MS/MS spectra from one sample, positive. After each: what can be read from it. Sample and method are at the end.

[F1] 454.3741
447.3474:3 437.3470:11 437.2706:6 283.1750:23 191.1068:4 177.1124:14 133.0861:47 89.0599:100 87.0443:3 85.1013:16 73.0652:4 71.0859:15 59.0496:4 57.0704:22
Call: Tentatively CCCCCCCCCCCOCCOCCOCCOCCOCCOCCO or a related isomer (C23H48O7, [M+NH4]+). Class: Organooxygen compounds. Estimated probability 0.67. Retention 4.7 min.
Annotated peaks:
  57.0704 = C4H9+
  59.0496 = C3H7O+
  71.0859 = C5H11+
  85.1013 = C6H13+
  89.0599 = C4H9O2+
  133.0861 = C6H13O3+
  177.1124 = C8H17O4+
  191.1068 = C12H15O2+
  283.1750 = C12H27O7+
  437.3470 = C23H49O7+ (loss of NH3)
Chance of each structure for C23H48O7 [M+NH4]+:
  CCCCCCCCCCCOCCOCCOCCOCCOCCOCCO 67%
  something else 33%

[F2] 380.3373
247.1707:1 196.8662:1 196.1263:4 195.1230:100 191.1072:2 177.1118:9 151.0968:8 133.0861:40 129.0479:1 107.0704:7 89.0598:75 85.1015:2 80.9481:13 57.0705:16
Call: Tentatively 3,6,9,12-Tetraoxatetracosan-1-ol, CCCCCCCCCCCCOCCOCCOCCOCCO or a related isomer (C20H42O5, [M+NH4]+). Estimated probability 0.69. Retention 4.9 min.
Annotated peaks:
  57.0705 = C4H9+
  107.0704 = C4H11O3+
  151.0968 = C6H15O4+
  195.1230 = C8H19O5+
Chance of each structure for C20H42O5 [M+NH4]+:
  3,6,9,12-Tetraoxatetracosan-1-ol, CCCCCCCCCCCCOCCOCCOCCOCCO 69%
  2-[2-[2-(2-dodecan-2-yloxyethoxy)ethoxy]ethoxy]ethanol, CCCCCCCCCCC(C)OCCOCCOCCOCCO 9%
  2-[2-[2-(2-dodecan-3-yloxyethoxy)ethoxy]ethoxy]ethanol, CCCCCCCCCC(CC)OCCOCCOCCOCCO 6%
  something else 16%

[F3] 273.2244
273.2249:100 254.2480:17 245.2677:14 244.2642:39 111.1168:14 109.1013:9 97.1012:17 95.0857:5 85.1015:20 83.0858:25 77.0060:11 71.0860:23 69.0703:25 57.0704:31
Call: Low-mass fragments fit 111.1168 C8H15+, 97.1012 C7H13+, 85.1015 C6H13+, 83.0858 C6H11+, 71.0860 C5H11+, 69.0703 C5H9+, 57.0704 C4H9+. Retention 4.7 min.

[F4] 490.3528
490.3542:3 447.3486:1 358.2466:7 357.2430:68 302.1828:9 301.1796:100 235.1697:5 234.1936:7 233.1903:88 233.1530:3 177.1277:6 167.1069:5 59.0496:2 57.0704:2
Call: Likely formula C29H44O5 ([M+NH4]+, ion C29H48NO5+). Class: Prenol lipids. A better scan would help confirm this. Estimated probability 0.82. Retention 4.9 min.
Annotated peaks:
  167.1069 = C10H15O2+
  177.1277 = C12H17O+
  233.1903 = C16H25O+
  235.1697 = C15H23O2+
  301.1796 = C19H25O3+
  357.2430 = C23H33O3+
  490.3542 = precursor

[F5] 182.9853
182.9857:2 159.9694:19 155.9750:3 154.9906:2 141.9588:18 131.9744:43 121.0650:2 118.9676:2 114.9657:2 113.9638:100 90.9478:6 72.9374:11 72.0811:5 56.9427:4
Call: Reads as inorganic or metal-containing ion. Estimated probability 0.80. Retention 4.8 min.

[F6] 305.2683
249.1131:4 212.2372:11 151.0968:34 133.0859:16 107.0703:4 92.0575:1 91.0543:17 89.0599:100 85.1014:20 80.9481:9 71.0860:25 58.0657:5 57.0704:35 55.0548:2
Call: Tentatively 2-[2-(2-undecoxyethoxy)ethoxy]ethanol, CCCCCCCCCCCOCCOCCOCCO or a related isomer (C17H36O4, [M+H]+). Estimated probability 0.70. Retention 4.7 min.
Annotated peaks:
  57.0704 = C4H9+
  71.0860 = C5H11+
  85.1014 = C6H13+
  91.0543 = C7H7+
  107.0703 = C4H11O3+
  151.0968 = C6H15O4+
Chance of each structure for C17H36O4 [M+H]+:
  2-[2-(2-undecoxyethoxy)ethoxy]ethanol, CCCCCCCCCCCOCCOCCOCCO 70%
  2-[2-[2-(2-methyldecoxy)ethoxy]ethoxy]ethanol, CCCCCCCCC(C)COCCOCCOCCO 4%
  something else 26%

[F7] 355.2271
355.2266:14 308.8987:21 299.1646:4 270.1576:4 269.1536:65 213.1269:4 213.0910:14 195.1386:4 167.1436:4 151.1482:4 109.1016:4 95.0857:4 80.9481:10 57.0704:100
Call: Likely formula C23H30O3 ([M+H]+, ion C23H31O3+). Estimated probability 0.86. Retention 4.7 min.
Annotated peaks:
  57.0704 = C4H9+
  109.1016 = C8H13+
  195.1386 = C12H19O2+
  213.0910 = C14H13O2+
  269.1536 = C18H21O2+ (loss of C5H10O)
  299.1646 = C19H23O3+ (loss of C4H8)
  355.2266 = precursor

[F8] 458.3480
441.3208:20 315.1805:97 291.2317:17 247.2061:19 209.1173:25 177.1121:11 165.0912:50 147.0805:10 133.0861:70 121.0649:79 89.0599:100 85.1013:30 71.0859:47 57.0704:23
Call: Tentatively CCCCCCCCCc1ccc(OCCOCCOCCOCCOCCO)cc1 or a related isomer (C25H44O6, [M+NH4]+). Estimated probability 0.51. Retention 4.8 min.
Annotated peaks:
  57.0704 = C4H9+
  71.0859 = C5H11+
  85.1013 = C6H13+
  121.0649 = C8H9O+
  147.0805 = C10H11O+
  165.0912 = C10H13O2+
  209.1173 = C12H17O3+
  247.2061 = C17H27O+
  315.1805 = C16H27O6+
  441.3208 = C25H45O6+ (loss of NH3)
Chance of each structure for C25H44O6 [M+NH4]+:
  CCCCCCC(C)(C)c1ccc(OCCOCCOCCOCCOCCO)cc1 28%
  CCCCCCCCCc1ccc(OCCOCCOCCOCCOCCO)cc1 14%
  something else 58%

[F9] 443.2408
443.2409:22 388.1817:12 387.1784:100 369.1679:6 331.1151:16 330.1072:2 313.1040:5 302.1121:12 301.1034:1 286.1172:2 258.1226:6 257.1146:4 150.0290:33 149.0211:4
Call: Likely formula C24H36O6 ([M+Na]+, ion C24H36NaO6+). Estimated probability 0.89. Retention 4.9 min.
Annotated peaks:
  149.0211 = C6H6NaO3+
  257.1146 = C14H18NaO3+
  302.1121 = C15H19NaO5+•
  313.1040 = C16H18NaO5+
  331.1151 = C16H20NaO6+
  369.1679 = C20H26NaO5+ (loss of C4H10O)
  387.1784 = C20H28NaO6+ (loss of C4H8)
  443.2409 = precursor

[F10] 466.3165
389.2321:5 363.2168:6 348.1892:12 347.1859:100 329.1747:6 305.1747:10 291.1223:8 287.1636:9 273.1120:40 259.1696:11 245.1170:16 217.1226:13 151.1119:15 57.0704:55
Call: Likely formula C26H40O6 ([M+NH4]+, ion C26H44NO6+). Some main peaks are unassigned, so the spectrum may be mixed. Retention 4.9 min.

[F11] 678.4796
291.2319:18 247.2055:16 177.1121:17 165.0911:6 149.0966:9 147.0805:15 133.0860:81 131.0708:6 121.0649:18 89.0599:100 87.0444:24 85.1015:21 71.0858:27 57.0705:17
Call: Tentatively CC(C)CCCCCCc1ccc(OCCOCCOCCOCCOCCOCCOCCOCCOCCOCCO)cc1 or a related isomer (C35H64O11, [M+NH4]+). Estimated probability 0.52. Retention 4.7 min.
Annotated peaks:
  57.0705 = C4H9+
  71.0858 = C5H11+
  85.1015 = C6H13+
  87.0444 = C4H7O2+
  89.0599 = C4H9O2+
  121.0649 = C8H9O+
  131.0708 = C6H11O3+
  133.0860 = C6H13O3+
  147.0805 = C10H11O+
  149.0966 = C10H13O+
  165.0911 = C10H13O2+
  177.1121 = C8H17O4+
  247.2055 = C17H27O+
  291.2319 = C19H31O2+
Chance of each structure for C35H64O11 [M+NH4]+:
  CCCCCCCCCc1ccc(OCCOCCOCCOCCOCCOCCOCCOCCOCCOCCO)cc1 29%
  CCCCCCC(C)(C)c1ccc(OCCOCCOCCOCCOCCOCCOCCOCCOCCOCCO)cc1 14%
  CC(C)C(C)CC(C)(C)c1ccc(OCCOCCOCCOCCOCCOCCOCCOCCOCCOCCO)cc1 6%
  CC(C)CCCCCCc1ccc(OCCOCCOCCOCCOCCOCCOCCOCCOCCOCCO)cc1 3%
  something else 48%

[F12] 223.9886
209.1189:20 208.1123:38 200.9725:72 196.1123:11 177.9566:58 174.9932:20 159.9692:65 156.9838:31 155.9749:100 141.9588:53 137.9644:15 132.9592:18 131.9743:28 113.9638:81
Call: Reads as inorganic or metal-containing ion. Estimated probability 0.80. Retention 4.7 min.

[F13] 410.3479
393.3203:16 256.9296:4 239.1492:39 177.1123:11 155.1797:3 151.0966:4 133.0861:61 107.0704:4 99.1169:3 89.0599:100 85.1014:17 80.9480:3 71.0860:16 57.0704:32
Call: Tentatively 2-[2-[2-[2-(2-undecoxyethoxy)ethoxy]ethoxy]ethoxy]ethanol, CCCCCCCCCCCOCCOCCOCCOCCOCCO or a related isomer (C21H44O6, [M+NH4]+). Estimated probability 0.57. Retention 4.7 min.
Annotated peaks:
  57.0704 = C4H9+
  71.0860 = C5H11+
  85.1014 = C6H13+
  151.0966 = C6H15O4+
  239.1492 = C10H23O6+
  393.3203 = C21H45O6+ (loss of NH3)
Chance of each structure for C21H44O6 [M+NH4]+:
  2-[2-[2-[2-(2-undecoxyethoxy)ethoxy]ethoxy]ethoxy]ethanol, CCCCCCCCCCCOCCOCCOCCOCCOCCO 57%
  CC(C)CCCCCCCCOCCOCCOCCOCCOCCO 6%
  CCCCCCCC(C)CCOCCOCCOCCOCCOCCO 5%
  CCC(C)CCCCCCCOCCOCCOCCOCCOCCO 5%
  something else 27%

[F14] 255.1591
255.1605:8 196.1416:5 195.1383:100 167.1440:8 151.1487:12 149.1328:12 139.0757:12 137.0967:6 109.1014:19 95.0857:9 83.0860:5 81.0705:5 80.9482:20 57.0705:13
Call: Likely formula C14H22O4 ([M+H]+, ion C14H23O4+). Estimated probability 0.89. Retention 4.6 min.
Annotated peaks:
  57.0705 = C4H9+
  81.0705 = C6H9+
  83.0860 = C6H11+
  95.0857 = C7H11+
  109.1014 = C8H13+
  137.0967 = C9H13O+
  139.0757 = C8H11O2+
  149.1328 = C11H17+
  151.1487 = C11H19+
  167.1440 = C11H19O+ (loss of C3H4O3)
  195.1383 = C12H19O2+ (loss of C2H4O2)
  255.1605 = precursor

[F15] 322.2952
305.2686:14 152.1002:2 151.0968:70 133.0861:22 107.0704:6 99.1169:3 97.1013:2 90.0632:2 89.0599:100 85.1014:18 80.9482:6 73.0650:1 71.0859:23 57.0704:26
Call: Likely 2-[2-(2-undecoxyethoxy)ethoxy]ethanol, CCCCCCCCCCCOCCOCCOCCO or a close isomer (C17H36O4, [M+NH4]+). Class: Organooxygen compounds. Estimated probability 0.72. Retention 4.7 min.
Annotated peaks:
  57.0704 = C4H9+
  71.0859 = C5H11+
  85.1014 = C6H13+
  107.0704 = C4H11O3+
  151.0968 = C6H15O4+
  305.2686 = C17H37O4+ (loss of NH3)
Chance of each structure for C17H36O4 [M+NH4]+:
  2-[2-(2-undecoxyethoxy)ethoxy]ethanol, CCCCCCCCCCCOCCOCCOCCO 72%
  something else 28%

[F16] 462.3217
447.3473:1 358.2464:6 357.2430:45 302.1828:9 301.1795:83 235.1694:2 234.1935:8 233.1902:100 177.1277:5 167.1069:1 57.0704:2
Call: Best ion formula, uncertain: C27H44NO5+. Estimated probability 0.61. Retention 4.8 min.
Annotated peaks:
  177.1277 = C12H17O+
  233.1902 = C16H25O+
  301.1795 = C19H25O3+
  357.2430 = C23H33O3+

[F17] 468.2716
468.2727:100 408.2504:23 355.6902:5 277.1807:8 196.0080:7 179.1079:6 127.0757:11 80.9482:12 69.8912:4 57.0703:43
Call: Tentatively the lipid PE 16:0 (C21H42NO8P, [M+H]+). Estimated probability 0.51. Retention 4.8 min.
Annotated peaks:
  57.0703 = C4H9+
  127.0757 = C7H11O2+
  408.2504 = C19H39NO6P+ (loss of C2H4O2)
  468.2727 = precursor

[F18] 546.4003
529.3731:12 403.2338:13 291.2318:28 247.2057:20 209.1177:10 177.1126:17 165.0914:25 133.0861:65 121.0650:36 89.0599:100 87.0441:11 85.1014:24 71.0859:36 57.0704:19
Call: Tentatively CCCCCCCCCc1ccc(OCCOCCOCCOCCOCCOCCOCCO)cc1 or a related isomer (C29H52O8, [M+NH4]+). Estimated probability 0.52. Retention 4.8 min.
Annotated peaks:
  57.0704 = C4H9+
  71.0859 = C5H11+
  85.1014 = C6H13+
  87.0441 = C4H7O2+
  121.0650 = C8H9O+
  165.0914 = C10H13O2+
  209.1177 = C12H17O3+
  247.2057 = C17H27O+
  291.2318 = C19H31O2+
  403.2338 = C20H35O8+
  529.3731 = C29H53O8+ (loss of NH3)
Chance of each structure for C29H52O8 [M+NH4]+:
  CCCCCCCCCc1ccc(OCCOCCOCCOCCOCCOCCOCCO)cc1 22%
  CCCCCCC(C)(C)c1ccc(OCCOCCOCCOCCOCCOCCOCCO)cc1 18%
  something else 60%

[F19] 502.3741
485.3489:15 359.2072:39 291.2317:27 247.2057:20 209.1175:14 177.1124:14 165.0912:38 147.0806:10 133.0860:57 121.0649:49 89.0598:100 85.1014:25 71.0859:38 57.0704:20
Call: Tentatively CCCCCCCCCc1ccc(OCCOCCOCCOCCOCCOCCO)cc1 or a related isomer (C27H48O7, [M+NH4]+). Estimated probability 0.51. Retention 4.8 min.
Annotated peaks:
  57.0704 = C4H9+
  71.0859 = C5H11+
  85.1014 = C6H13+
  121.0649 = C8H9O+
  147.0806 = C10H11O+
  165.0912 = C10H13O2+
  209.1175 = C12H17O3+
  247.2057 = C17H27O+
  359.2072 = C18H31O7+
  485.3489 = C27H49O7+ (loss of NH3)
Chance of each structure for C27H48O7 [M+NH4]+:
  CCCCCCC(C)(C)c1ccc(OCCOCCOCCOCCOCCOCCO)cc1 21%
  CCCCCCCCCc1ccc(OCCOCCOCCOCCOCCOCCO)cc1 14%
  something else 65%

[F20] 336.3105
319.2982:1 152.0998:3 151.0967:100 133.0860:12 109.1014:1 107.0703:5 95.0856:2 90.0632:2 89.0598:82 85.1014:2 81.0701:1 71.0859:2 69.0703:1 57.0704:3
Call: Likely Triethylene Glycol Monododecyl Ether, CCCCCCCCCCCCOCCOCCOCCO or a close isomer (C18H38O4, [M+NH4]+). Estimated probability 0.78. Retention 4.9 min.
Annotated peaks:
  107.0703 = C4H11O3+
  151.0967 = C6H15O4+
Chance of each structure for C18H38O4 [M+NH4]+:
  Triethylene Glycol Monododecyl Ether, CCCCCCCCCCCCOCCOCCOCCO 78%
  2-[2-(2-dodecan-2-yloxyethoxy)ethoxy]ethanol, CCCCCCCCCCC(C)OCCOCCOCCO 5%
  2-[2-(2-dodecan-3-yloxyethoxy)ethoxy]ethanol, CCCCCCCCCC(CC)OCCOCCOCCO 4%
  something else 13%

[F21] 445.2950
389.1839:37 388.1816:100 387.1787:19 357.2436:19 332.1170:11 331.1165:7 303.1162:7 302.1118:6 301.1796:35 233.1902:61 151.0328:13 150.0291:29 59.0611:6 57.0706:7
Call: The ion is C27H41O5+. A better scan would help confirm this. Some main peaks are unassigned, so the spectrum may be mixed. Retention 4.9 min.

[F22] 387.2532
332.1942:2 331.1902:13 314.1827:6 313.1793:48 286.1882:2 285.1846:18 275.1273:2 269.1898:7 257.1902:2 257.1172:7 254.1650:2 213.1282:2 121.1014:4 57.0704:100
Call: Likely formula C24H34O4 ([M+H]+, ion C24H35O4+). Estimated probability 0.77. Retention 4.8 min.
Annotated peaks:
  57.0704 = C4H9+
  121.1014 = C9H13+
  257.1172 = C16H17O3+
  269.1898 = C19H25O+
  285.1846 = C19H25O2+
  313.1793 = C20H25O3+ (loss of C4H10O)
  331.1902 = C20H27O4+ (loss of C4H8)

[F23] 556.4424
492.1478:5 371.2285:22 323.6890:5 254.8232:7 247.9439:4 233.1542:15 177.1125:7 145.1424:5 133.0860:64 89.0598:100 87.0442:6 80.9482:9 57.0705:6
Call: Likely Octaethylene glycol monododecyl ether, CCCCCCCCCCCCOCCOCCOCCOCCOCCOCCOCCOCCO or a close isomer (C28H58O9, [M+NH4]+). Estimated probability 0.73. Retention 4.8 min.
Annotated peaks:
  57.0705 = C4H9+
  87.0442 = C4H7O2+
  89.0598 = C4H9O2+
  133.0860 = C6H13O3+
  177.1125 = C8H17O4+
  233.1542 = C15H21O2+
  371.2285 = C16H35O9+
Chance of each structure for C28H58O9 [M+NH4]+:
  Octaethylene glycol monododecyl ether, CCCCCCCCCCCCOCCOCCOCCOCCOCCOCCOCCOCCO 73%
  something else 27%

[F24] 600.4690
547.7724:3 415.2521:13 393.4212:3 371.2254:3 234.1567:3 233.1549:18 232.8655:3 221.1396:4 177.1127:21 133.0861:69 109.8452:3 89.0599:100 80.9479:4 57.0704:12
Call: Likely Polidocanol, CCCCCCCCCCCCOCCOCCOCCOCCOCCOCCOCCOCCOCCO or a close isomer (C30H62O10, [M+NH4]+). Estimated probability 0.84. Retention 4.8 min.
Annotated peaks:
  57.0704 = C4H9+
  89.0599 = C4H9O2+
  133.0861 = C6H13O3+
  177.1127 = C8H17O4+
  233.1549 = C15H21O2+
  415.2521 = C18H39O10+
Chance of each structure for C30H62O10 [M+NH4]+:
  Polidocanol, CCCCCCCCCCCCOCCOCCOCCOCCOCCOCCOCCOCCOCCO 84%
  something else 16%

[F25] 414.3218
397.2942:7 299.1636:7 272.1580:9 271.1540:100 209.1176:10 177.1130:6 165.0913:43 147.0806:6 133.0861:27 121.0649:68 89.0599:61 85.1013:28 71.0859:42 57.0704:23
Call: Likely formula C23H40O5 ([M+NH4]+, ion C23H44NO5+). Estimated probability 0.97. Retention 4.8 min.
Annotated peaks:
  57.0704 = C4H9+
  71.0859 = C5H11+
  85.1013 = C6H13+
  121.0649 = C8H9O+
  147.0806 = C10H11O+
  165.0913 = C10H13O2+
  209.1176 = C12H17O3+
  271.1540 = C14H23O5+
  397.2942 = C23H41O5+ (loss of NH3)
Chance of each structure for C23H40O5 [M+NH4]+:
  CCCCCCC(C)(C)c1ccc(OCCOCCOCCOCCO)cc1 30%
  something else 70%

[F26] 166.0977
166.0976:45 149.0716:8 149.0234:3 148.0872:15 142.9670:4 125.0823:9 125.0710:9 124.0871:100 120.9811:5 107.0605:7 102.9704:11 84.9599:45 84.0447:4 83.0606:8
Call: Best ion formula, uncertain: C8H12N3O+. Estimated probability 0.68. Retention 4.7 min.
Annotated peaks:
  83.0606 = C4H7N2+ (loss of C4H5NO)
  107.0605 = C6H7N2+ (loss of C2H5NO)
  124.0871 = C6H10N3+ (loss of C2H2O)
  125.0710 = C6H9N2O+ (loss of C2H3N)
  148.0872 = C8H10N3+ (loss of H2O)
  149.0716 = C8H9N2O+ (loss of NH3)
  166.0976 = precursor
Chance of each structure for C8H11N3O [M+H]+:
  N-(4,6-dimethylpyrimidin-2-yl)acetamide, CC(=O)Nc1nc(C)cc(C)n1 4%
  1-(4,6-dimethyl-1,3,5-triazin-2-yl)propan-2-one, CC(=O)Cc1nc(C)nc(C)n1 3%
  N-(2,6-dimethylpyrimidin-4-yl)acetamide, CC(=O)Nc1cc(C)nc(C)n1 (in silico) 3%
  something else 90%

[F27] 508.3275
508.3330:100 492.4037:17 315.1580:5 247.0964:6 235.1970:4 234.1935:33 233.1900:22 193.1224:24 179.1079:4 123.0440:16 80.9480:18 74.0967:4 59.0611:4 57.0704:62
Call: Low-mass fragments fit 74.0967 C4H12N+, 59.0611 C2H7N2+, 57.0704 C4H9+. Retention 4.8 min.

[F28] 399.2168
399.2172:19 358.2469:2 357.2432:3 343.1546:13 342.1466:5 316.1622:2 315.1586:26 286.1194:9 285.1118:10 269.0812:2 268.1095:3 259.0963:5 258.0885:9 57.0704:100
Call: Likely formula C24H30O5 ([M+H]+, ion C24H31O5+). Estimated probability 0.73. Retention 4.9 min.
Annotated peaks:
  57.0704 = C4H9+
  259.0963 = C15H15O4+
  285.1118 = C17H17O4+
  315.1586 = C19H23O4+ (loss of C5H8O)
  343.1546 = C20H23O5+ (loss of C4H8)
  399.2172 = precursor

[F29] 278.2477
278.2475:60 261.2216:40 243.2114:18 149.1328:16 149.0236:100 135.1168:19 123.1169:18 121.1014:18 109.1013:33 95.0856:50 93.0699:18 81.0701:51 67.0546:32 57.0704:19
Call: Best ion formula, uncertain: C18H32NO+. Estimated probability 0.88. Retention 4.7 min.
Annotated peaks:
  57.0704 = C4H9+
  67.0546 = C5H7+
  81.0701 = C6H9+
  93.0699 = C7H9+
  95.0856 = C7H11+
  109.1013 = C8H13+
  121.1014 = C9H13+
  123.1169 = C9H15+
  135.1168 = C10H15+
  149.1328 = C11H17+
  243.2114 = C18H27+ (loss of H2O + NH3)
  261.2216 = C18H29O+ (loss of NH3)
  278.2475 = precursor

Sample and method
Source given for the study: environmental samples
Instrument: Q Exactive
Preparation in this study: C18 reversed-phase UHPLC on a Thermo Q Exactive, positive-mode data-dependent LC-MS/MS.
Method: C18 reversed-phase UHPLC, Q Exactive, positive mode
Study: EMP 500 Metabolomics
